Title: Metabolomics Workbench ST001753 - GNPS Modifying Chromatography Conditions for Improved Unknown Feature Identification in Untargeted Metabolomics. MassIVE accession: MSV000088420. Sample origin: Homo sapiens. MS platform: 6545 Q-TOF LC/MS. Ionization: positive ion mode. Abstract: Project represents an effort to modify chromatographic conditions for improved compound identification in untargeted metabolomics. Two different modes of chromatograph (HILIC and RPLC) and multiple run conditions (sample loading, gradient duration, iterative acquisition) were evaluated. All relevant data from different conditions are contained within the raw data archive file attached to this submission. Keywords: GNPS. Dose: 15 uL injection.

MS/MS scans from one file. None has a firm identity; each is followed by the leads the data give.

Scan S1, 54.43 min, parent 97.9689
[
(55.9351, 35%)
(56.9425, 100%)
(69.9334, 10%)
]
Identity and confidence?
Likely inorganic or metal-containing ion.

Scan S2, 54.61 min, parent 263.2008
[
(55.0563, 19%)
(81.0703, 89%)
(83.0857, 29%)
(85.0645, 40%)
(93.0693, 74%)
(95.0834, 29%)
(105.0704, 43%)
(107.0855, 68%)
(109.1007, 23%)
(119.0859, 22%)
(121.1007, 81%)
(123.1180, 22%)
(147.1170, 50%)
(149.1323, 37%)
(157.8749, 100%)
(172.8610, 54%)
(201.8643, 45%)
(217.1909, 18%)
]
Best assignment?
The ion is C17H27O2+.
Possible structures for C17H26O2 [M+H]+ (probability): Vetiveryl acetate, CC(=O)OC1C=C(C)C2CC(=C(C)C)CC2C(C)C1: 0.12; beta-Santalol acetate, C=C1C2CCC(C2)C1(C)CCC=C(C)COC(C)=O: 0.04; 3-(Dodeca-1,11-dien-1-yl)-5-methylfuran-2(5H)-one, C=CCCCCCCCCC=CC1=CC(C)OC1=O: 0.03; not listed: 0.81
Peak assignments: 149.1323 C11H17+; 147.1170 C11H15+; 121.1007 C9H13+; 119.0859 C9H11+; 109.1007 C8H13+; 107.0855 C8H11+; 105.0704 C8H9+; 93.0693 C7H9+; 85.0645 C5H9O+; 83.0857 C6H11+; 81.0703 C6H9+

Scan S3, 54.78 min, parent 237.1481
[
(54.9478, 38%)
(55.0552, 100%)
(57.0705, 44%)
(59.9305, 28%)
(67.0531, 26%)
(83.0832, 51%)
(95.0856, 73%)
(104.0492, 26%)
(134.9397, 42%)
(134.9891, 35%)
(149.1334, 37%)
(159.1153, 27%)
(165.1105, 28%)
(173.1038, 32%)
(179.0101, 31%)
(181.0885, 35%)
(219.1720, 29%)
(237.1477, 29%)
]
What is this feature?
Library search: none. No formula scored well. Small ions: 95.0856 C7H11+, 57.0705 C4H9+.

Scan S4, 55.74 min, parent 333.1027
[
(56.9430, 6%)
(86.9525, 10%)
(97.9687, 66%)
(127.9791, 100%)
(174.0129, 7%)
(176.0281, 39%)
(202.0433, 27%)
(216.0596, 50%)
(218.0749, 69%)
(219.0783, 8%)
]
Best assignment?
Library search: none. Candidate ion formulas, none certain: C15H17N4O3S+, score 0.23.

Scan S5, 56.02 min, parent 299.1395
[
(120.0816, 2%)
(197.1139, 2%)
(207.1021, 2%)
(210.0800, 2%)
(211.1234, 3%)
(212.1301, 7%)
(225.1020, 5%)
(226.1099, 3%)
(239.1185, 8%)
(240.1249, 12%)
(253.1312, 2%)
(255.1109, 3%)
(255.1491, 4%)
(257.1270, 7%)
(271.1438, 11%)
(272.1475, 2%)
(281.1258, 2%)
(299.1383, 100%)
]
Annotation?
Best ion formula, uncertain: C17H19N2O3+.
Peak assignments: 299.1383 C17H19N2O3+ (precursor); 271.1438 C16H19N2O2+ (CO lost); 255.1491 C16H19N2O+ (CO2 lost); 240.1249 C15H16N2O+•; 239.1185 C15H15N2O+ (C2H4O2 lost); 226.1099 C14H14N2O+•; 225.1020 C14H13N2O+ (C3H6O2 lost); 212.1301 C14H16N2+•; 211.1234 C14H15N2+ (C3H4O3 lost); 207.1021 C12H15O3+ (C5H4N2 lost); 120.0816 C8H10N+

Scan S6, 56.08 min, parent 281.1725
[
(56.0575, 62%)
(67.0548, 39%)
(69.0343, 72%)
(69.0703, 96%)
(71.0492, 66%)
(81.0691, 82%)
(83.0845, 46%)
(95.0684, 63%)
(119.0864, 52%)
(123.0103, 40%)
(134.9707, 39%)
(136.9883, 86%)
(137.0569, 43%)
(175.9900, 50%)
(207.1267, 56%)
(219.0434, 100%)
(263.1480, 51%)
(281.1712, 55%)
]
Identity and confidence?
Best ion formula, uncertain: C14H26NaO4+. The call may need more than this one scan.

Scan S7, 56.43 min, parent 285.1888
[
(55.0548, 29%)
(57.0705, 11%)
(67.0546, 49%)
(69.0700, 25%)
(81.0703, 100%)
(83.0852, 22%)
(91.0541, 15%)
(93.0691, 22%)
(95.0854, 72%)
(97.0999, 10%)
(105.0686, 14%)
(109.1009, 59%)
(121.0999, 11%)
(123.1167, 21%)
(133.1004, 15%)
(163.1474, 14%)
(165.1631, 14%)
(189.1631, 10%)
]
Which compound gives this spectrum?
Best ion formula, uncertain: C16H29O2S+. This ion alone may not settle the call.
Peak assignments: 189.1631 C14H21+ (C2H8O2S lost); 165.1631 C12H21+; 163.1474 C12H19+; 133.1004 C10H13+; 123.1167 C9H15+; 109.1009 C8H13+; 95.0854 C7H11+; 93.0691 C7H9+; 91.0541 C7H7+; 83.0852 C6H11+; 81.0703 C6H9+; 69.0700 C5H9+; 67.0546 C5H7+; 57.0705 C4H9+; 55.0548 C4H7+

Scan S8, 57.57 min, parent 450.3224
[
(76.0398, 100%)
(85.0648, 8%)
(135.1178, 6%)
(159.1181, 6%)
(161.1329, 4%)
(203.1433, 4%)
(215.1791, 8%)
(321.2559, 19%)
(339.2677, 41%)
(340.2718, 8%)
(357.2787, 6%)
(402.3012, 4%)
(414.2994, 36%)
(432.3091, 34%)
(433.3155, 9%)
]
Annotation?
[M+H]+ of C26H43NO5; probably Glycoursodeoxycholic acid, CC(CCC(=O)NCC(=O)O)C1CCC2C3C(O)CC4CC(O)CCC4(C)C3CCC12C or a near isomer. Class: Steroids and steroid derivatives.
Peak assignments: 432.3091 C26H42NO4+ (H2O lost); 414.2994 C26H40NO3+ (2 H2O lost); 402.3012 C25H40NO3+ (CH4O2 lost); 357.2787 C24H37O2+ (C2H7NO3 lost); 339.2677 C24H35O+; 215.1791 C16H23+; 203.1433 C14H19O+; 161.1329 C12H17+; 85.0648 C5H9O+; 76.0398 C2H6NO2+
